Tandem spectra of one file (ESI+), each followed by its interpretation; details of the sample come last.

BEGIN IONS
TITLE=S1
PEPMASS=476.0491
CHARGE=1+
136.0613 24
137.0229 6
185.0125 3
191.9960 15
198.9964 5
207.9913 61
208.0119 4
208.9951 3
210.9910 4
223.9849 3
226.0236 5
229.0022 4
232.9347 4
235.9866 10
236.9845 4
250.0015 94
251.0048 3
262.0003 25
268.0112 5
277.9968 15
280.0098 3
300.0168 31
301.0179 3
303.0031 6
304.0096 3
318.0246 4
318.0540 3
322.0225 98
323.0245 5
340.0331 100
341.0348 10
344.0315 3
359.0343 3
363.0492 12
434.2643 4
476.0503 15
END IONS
Neutral losses: C6H8O6 to 300.0168. Low-mass fragments fit 136.0613 C5H6N5+. Commonly read as 136.0613 (protonated adenine), though other structures fit. No formula scored well. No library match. Elutes at 24 s.

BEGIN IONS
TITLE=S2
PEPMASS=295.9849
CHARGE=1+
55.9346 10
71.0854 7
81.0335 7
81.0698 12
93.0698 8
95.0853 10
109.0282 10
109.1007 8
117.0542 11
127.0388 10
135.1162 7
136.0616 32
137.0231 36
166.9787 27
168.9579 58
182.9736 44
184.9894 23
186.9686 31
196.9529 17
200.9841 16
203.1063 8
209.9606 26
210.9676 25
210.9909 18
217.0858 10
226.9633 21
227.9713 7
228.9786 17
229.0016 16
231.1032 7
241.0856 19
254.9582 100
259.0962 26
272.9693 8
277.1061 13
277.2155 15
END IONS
Probably not a sample metabolite as such: iron adduct ion, FeC10H10NO6+. Elutes at 29 s.

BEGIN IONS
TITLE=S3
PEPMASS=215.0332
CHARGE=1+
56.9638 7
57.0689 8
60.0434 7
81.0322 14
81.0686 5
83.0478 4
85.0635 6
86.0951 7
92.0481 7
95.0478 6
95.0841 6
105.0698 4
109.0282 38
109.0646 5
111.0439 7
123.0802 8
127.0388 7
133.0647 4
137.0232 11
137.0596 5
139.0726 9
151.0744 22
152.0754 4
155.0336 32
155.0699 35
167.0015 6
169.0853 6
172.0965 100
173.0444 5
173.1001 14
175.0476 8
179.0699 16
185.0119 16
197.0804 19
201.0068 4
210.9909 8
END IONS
Low-mass fragments fit 137.0596 C8H9O2+, 127.0388 C6H7O3+, 111.0439 C6H7O2+, 109.0282 C6H5O2+. No formula scored well. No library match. Elutes at 40 s.

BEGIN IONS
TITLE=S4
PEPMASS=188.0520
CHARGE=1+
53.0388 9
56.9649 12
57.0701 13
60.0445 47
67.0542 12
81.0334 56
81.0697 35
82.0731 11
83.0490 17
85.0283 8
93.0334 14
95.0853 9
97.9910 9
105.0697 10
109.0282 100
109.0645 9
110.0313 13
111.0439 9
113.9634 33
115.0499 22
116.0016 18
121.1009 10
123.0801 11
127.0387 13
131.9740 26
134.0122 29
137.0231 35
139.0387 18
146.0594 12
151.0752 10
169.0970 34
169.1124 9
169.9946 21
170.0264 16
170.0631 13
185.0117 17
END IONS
Low-mass fragments fit 115.0499 C4H7N2O2+, 111.0439 C6H7O2+, 60.0445 C2H6NO+. No formula scored well. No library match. Elutes at 41 s.

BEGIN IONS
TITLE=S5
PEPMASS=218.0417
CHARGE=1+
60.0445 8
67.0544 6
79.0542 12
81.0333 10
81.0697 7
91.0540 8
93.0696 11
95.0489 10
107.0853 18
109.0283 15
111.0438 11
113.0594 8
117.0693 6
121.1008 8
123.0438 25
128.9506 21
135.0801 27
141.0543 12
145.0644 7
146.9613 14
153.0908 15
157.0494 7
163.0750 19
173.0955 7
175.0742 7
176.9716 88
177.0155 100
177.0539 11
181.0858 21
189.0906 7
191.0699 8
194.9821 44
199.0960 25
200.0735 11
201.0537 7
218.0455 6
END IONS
Composition C9H9NNaO4+; not identified further. Another ion of the same compound would help confirm this. Elutes at 42 s.

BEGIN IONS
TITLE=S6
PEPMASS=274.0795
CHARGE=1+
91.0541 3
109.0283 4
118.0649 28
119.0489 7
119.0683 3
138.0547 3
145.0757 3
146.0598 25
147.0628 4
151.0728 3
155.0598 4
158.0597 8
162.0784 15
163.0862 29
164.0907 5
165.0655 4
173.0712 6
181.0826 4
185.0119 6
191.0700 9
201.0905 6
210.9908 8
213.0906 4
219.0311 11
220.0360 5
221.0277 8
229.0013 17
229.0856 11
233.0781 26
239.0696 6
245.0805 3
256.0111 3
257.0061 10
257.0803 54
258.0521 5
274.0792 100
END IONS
Low-mass fragments fit 145.0757 C9H9N2+, 138.0547 C7H8NO2+, 118.0649 C8H8N+, 109.0283 C6H5O2+, 91.0541 C7H7+. No formula scored well. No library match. Elutes at 61 s.

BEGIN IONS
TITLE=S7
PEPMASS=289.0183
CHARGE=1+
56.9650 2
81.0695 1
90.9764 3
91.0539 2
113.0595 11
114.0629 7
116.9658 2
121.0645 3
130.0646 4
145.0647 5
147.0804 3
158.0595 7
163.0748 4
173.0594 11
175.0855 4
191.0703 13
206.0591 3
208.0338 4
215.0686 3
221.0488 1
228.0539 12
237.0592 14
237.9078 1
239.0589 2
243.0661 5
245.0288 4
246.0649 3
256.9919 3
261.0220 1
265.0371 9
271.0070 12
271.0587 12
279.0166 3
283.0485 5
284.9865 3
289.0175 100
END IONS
Neutral losses: H2O to 271.0070, CH4O to 256.9919, CO2 to 245.0288. Low-mass fragments fit 81.0695 C6H9+. No formula scored well. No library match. Elutes at 62 s.

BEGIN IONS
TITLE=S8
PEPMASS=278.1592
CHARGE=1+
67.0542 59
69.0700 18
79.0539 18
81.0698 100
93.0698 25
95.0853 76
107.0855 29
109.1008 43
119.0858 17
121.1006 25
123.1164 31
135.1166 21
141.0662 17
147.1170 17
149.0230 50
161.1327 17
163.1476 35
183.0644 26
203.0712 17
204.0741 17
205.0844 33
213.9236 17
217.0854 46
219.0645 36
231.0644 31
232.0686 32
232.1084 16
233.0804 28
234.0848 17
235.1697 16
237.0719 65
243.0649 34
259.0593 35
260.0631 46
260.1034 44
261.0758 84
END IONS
Best ion formula, uncertain: C12H24NO6+. Another ion of the same compound would help confirm this. Elutes at 76 s.

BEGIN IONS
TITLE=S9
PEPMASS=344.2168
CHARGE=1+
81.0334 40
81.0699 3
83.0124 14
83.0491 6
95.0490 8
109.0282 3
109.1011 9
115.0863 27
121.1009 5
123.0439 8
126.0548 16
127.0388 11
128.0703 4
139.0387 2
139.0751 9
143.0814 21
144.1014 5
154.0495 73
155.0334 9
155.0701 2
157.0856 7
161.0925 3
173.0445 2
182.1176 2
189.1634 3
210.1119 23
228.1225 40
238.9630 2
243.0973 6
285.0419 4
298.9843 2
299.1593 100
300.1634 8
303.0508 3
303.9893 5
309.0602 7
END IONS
Best ion formula, uncertain: C16H30N3O5+. Elutes at 107 s.
Peak assignments: 81.0334: C5H5O+; 83.0124: C4H3O2+; 83.0491: C5H7O+; 95.0490: C6H7O+; 109.1011: C8H13+; 115.0863: C5H11N2O+; 121.1009: C9H13+; 123.0439: C7H7O2+; 126.0548: C6H8NO2+; 127.0388: C6H7O3+; 128.0703: C6H10NO2+; 139.0751: C8H11O2+; 143.0814: C6H11N2O2+; 144.1014: C7H14NO2+; 154.0495: C7H8NO3+; 155.0334: C7H7O4+; 157.0856: C8H13O3+; 210.1119: C11H16NO3+; 228.1225: C11H18NO4+; 243.0973: C10H15N2O5+; 299.1593: C14H23N2O5+ (loss of C2H7N)

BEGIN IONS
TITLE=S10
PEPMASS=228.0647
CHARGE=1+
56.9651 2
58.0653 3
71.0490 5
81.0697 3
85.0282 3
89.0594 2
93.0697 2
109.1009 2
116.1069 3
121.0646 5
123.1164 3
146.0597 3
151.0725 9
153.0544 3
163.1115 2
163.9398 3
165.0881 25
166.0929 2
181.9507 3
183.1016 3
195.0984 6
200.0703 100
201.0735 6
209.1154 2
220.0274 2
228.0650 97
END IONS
Best ion formula, uncertain: C13H10NO3+. Elutes at 141 s.
Peak assignments: 200.0703: C12H10NO2+ (loss of CO); 228.0650: C13H10NO3+ precursor

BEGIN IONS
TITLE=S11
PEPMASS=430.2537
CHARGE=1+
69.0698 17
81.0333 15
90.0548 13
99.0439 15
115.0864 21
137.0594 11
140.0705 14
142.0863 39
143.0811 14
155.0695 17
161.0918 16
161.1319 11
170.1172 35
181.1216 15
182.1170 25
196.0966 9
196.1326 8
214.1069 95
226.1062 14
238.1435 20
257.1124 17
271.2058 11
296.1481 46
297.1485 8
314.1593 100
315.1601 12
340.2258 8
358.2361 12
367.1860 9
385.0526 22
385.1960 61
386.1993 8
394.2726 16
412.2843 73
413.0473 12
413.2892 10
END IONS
Neutral losses: C2H7N to 385.1960. Low-mass fragments fit 170.1172 C9H16NO2+, 161.1319 C12H17+, 161.0918 C6H13N2O3+, 155.0695 C8H11O3+, 143.0811 C6H11N2O2+, 142.0863 C7H12NO2+, 140.0705 C7H10NO2+, 115.0864 C5H11N2O+, 99.0439 C5H7O2+, 90.0548 C3H8NO2+, 81.0333 C5H5O+, 69.0698 C5H9+. No formula scored well. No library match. Elutes at 145 s.

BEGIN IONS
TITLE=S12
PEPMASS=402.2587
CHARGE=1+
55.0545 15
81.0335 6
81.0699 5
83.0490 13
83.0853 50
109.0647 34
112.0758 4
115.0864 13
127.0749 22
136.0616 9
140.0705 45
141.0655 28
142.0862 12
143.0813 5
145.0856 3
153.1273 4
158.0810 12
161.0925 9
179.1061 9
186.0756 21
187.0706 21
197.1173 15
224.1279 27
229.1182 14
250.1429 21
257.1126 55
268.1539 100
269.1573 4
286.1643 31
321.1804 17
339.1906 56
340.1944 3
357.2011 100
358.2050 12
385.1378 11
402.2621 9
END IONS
Best ion formula, uncertain: C19H36N3O6+. Elutes at 169 s.
Peak assignments: 55.0545: C4H7+; 81.0335: C5H5O+; 81.0699: C6H9+; 83.0490: C5H7O+; 83.0853: C6H11+; 109.0647: C7H9O+; 112.0758: C6H10NO+; 115.0864: C5H11N2O+; 127.0749: C7H11O2+; 140.0705: C7H10NO2+; 141.0655: C6H9N2O2+; 142.0862: C7H12NO2+; 143.0813: C6H11N2O2+; 153.1273: C10H17O+; 158.0810: C7H12NO3+; 161.0925: C6H13N2O3+; 179.1061: C11H15O2+; 186.0756: C8H12NO4+; 187.0706: C7H11N2O4+; 197.1173: C11H17O3+; 224.1279: C12H18NO3+; 229.1182: C10H17N2O4+; 257.1126: C11H17N2O5+; 268.1539: C14H22NO4+; 286.1643: C14H24NO5+; 321.1804: C17H25N2O4+ (loss of C2H11NO2); 339.1906: C17H27N2O5+ (loss of C2H9NO); 357.2011: C17H29N2O6+ (loss of C2H7N); 402.2621: C19H36N3O6+ precursor

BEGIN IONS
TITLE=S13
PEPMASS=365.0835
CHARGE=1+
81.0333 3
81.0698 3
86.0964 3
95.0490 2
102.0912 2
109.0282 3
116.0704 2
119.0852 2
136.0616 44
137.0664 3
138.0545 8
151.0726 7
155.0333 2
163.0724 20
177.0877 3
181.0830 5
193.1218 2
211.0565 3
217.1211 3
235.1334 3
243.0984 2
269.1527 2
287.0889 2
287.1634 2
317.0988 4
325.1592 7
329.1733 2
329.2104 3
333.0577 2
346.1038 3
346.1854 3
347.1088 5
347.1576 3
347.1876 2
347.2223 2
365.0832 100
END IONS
Best ion formula, uncertain: C15H18NaO9+. Another ion of the same compound would help confirm this. Elutes at 181 s.

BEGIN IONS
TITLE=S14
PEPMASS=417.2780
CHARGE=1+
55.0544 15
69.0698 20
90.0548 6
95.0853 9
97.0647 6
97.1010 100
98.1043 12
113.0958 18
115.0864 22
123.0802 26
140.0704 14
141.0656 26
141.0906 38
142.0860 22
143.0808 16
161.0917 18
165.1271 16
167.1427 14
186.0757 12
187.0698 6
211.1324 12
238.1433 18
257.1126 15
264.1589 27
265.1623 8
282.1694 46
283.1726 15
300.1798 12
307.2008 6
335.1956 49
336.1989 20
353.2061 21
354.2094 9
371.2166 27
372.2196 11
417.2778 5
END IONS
Low-mass fragments fit 167.1427 C11H19O+, 165.1271 C11H17O+, 161.0917 C6H13N2O3+, 143.0808 C6H11N2O2+, 142.0860 C7H12NO2+, 141.0906 C8H13O2+, 141.0656 C6H9N2O2+, 140.0704 C7H10NO2+, 123.0802 C8H11O+, 115.0864 C5H11N2O+, 113.0958 C7H13O+, 97.1010 C7H13+, 97.0647 C6H9O+, 95.0853 C7H11+, 90.0548 C3H8NO2+, 69.0698 C5H9+, 55.0544 C4H7+. No formula scored well. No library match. Elutes at 188 s.

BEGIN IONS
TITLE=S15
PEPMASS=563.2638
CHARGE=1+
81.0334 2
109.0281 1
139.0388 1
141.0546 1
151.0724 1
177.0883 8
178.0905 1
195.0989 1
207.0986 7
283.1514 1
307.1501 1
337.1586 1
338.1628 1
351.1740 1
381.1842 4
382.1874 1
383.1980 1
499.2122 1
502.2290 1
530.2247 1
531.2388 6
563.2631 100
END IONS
Neutral losses: CH4O to 531.2388. Low-mass fragments fit 141.0546 C7H9O3+, 139.0388 C7H7O3+, 109.0281 C6H5O2+, 81.0334 C5H5O+. No formula scored well. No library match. Elutes at 205 s.

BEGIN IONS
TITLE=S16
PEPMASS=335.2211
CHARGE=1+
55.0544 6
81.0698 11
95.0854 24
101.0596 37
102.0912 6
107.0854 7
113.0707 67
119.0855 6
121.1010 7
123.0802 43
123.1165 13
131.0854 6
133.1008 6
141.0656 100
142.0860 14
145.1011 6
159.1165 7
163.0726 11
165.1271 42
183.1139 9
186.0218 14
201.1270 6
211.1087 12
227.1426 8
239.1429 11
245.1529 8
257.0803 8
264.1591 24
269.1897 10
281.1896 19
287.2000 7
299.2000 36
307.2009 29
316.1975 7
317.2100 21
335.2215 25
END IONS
Likely formula C20H30O4 ([M+H]+, ion C20H31O4+). Elutes at 205 s.

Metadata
Source: Alternaria
MS platform: Q Exactive
Method: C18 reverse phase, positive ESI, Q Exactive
Extract: ethyl acetate
Time: 3 weeks
Material: fungal culture extract
Project: Chemical and Genetic Fungal Diversity
Repository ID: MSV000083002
